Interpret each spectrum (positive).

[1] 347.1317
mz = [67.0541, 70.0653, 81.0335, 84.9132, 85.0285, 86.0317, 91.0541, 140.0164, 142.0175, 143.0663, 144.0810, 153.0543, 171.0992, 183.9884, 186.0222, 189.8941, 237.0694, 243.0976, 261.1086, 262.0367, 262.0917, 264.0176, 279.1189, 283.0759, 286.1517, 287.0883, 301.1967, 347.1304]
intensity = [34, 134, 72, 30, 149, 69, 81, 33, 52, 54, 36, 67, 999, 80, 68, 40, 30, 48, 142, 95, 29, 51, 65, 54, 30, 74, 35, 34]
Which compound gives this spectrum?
Precursor loses C6H8O6 to 171.0992. Small ions: 91.0541 C7H7+, 85.0285 C4H5O2+, 81.0335 C5H5O+, 70.0653 C4H8N+. Energy setting: 40.

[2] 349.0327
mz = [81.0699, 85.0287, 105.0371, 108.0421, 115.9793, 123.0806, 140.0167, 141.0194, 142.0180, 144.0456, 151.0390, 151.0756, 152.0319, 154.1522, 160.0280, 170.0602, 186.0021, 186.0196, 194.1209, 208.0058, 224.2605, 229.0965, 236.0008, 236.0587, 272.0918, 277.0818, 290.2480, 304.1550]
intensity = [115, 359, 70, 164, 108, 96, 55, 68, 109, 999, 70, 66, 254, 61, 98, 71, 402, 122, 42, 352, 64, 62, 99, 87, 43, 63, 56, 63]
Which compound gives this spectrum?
Small ions: 151.0756 C9H11O2+, 123.0806 C8H11O+, 85.0287 C4H5O2+, 81.0699 C6H9+. Energy setting: 40.

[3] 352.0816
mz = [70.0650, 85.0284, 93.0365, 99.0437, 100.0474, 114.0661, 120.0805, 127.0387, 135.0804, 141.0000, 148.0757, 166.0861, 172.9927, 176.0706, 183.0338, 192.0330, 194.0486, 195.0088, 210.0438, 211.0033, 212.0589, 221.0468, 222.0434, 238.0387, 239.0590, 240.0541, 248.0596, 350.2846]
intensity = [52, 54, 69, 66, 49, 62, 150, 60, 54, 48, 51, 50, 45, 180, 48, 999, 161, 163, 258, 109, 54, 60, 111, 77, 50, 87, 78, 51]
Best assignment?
Small ions: 135.0804 C9H11O+, 127.0387 C6H7O3+, 120.0805 C8H10N+, 114.0661 C4H8N3O+, 85.0284 C4H5O2+, 70.0650 C4H8N+. Formula candidates: C11H18N3O8S+, score 0.16. Energy setting: 40.

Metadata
Organism listed for the study: Homo sapiens
Data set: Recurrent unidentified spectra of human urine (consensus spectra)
